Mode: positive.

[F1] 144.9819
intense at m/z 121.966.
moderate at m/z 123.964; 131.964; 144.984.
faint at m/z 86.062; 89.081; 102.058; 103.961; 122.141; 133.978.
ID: Likely inorganic or metal-containing ion. (p = 0.80). Retention time: 9.2 min.

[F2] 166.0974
intense at m/z 124.085 [C6H10N3+ (loss of C2H2O)]; 166.098 [C8H12N3O+ precursor].
moderate at m/z 84.042; 109.049; 115.966; 117.956; 123.066; 124.106; 125.091; 148.091; 150.049.
ID: C8H12N3O+; most likely C8H11N3O as [M+H]+. No structure assigned. A better scan would help confirm this. (p = 0.89). Retention time: 8.5 min.
Possible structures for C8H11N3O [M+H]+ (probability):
0.06 CC(=O)Nc1cnc(C)nc1C (in silico)
0.05 N-(2,5-dimethylpyrimidin-4-yl)acetamide, CC(=O)Nc1nc(C)ncc1C (in silico)
0.05 N-(4,6-dimethylpyrimidin-2-yl)acetamide, CC(=O)Nc1nc(C)cc(C)n1
0.05 1-(4,6-dimethyl-1,3,5-triazin-2-yl)propan-2-one, CC(=O)Cc1nc(C)nc(C)n1
0.79 not listed

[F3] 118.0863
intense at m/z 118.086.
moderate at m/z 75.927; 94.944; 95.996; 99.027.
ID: Best ion formula, uncertain: C5H12NO2+. Retention time: 9.1 min.

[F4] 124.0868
intense at m/z 124.087 [C6H10N3+ precursor].
moderate at m/z 83.060 [C4H7N2+ (loss of C2H3N)].
faint at m/z 84.063.
ID: Ion formula C6H10N3+; adduct and structure open. A better scan would help confirm this. (p = 0.98). Retention time: 9.4 min.

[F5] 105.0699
intense at m/z 105.069 [C8H9+ precursor].
moderate at m/z 79.053 [C6H7+ (loss of C2H2)]; 100.510.
ID: C8H9+; most likely C8H10O as [M+H-H2O]+. No structure assigned. A better scan would help confirm this. (p = 0.85). Retention time: 8.2 min.
Possible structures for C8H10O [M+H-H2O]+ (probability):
0.33 2-Phenylethanol, OCCc1ccccc1
0.06 1-Phenylethanol, CC(O)c1ccccc1
0.03 4-Methylbenzyl alcohol, Cc1ccc(CO)cc1
0.58 not listed

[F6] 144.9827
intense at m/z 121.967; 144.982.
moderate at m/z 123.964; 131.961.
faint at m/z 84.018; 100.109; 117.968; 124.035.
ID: Best ion formula, uncertain: C5H2N2NaS+. A better scan would help confirm this. Some main peaks are unassigned, so the spectrum may be mixed. Retention time: 8.7 min.

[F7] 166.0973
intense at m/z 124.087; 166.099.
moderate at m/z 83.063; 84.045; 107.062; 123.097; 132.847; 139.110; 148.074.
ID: Neutral losses: C2H2O to 124.087. No confident formula. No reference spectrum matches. Retention time: 9.1 min.

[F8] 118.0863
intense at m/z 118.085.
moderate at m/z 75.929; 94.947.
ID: Best ion formula, uncertain: C5H12NO2+. A better scan would help confirm this. Retention time: 8.6 min.

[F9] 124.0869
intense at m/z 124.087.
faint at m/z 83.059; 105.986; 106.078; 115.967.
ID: Ion formula C6H10N3+; adduct and structure open. Retention time: 8.1 min.

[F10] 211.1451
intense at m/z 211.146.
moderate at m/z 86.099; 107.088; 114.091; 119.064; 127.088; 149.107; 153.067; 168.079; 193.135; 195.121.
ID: Ion formula C11H19N2O2+; adduct and structure open. A better scan would help confirm this. Retention time: 8.8 min.

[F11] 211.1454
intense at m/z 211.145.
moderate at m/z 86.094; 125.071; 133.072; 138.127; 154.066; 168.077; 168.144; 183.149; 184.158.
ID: Ion formula C11H19N2O2+; adduct and structure open. A better scan would help confirm this. Retention time: 8.3 min.

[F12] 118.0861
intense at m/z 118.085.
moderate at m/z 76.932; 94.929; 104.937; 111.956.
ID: Best ion formula, uncertain: C5H12NO2+. Retention time: 8.1 min.

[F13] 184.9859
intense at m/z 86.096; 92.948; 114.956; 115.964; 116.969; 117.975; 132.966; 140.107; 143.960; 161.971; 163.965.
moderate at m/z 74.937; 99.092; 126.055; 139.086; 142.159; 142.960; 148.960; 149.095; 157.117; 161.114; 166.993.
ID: No confident formula. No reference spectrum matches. Retention time: 7.9 min.

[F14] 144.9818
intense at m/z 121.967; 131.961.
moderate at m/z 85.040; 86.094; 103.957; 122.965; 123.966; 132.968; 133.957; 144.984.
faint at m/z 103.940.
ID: Likely inorganic or metal-containing ion. (p = 0.80). Retention time: 8.2 min.

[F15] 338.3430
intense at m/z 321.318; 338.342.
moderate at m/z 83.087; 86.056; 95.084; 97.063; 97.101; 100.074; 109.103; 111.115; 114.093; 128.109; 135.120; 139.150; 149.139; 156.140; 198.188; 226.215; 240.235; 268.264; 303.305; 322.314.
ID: Ion formula C22H44NO+; adduct and structure open. Retention time: 7.9 min.

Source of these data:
Acquired on: maXis 4G
Run type: blank
Title: AMG Bloom Attack
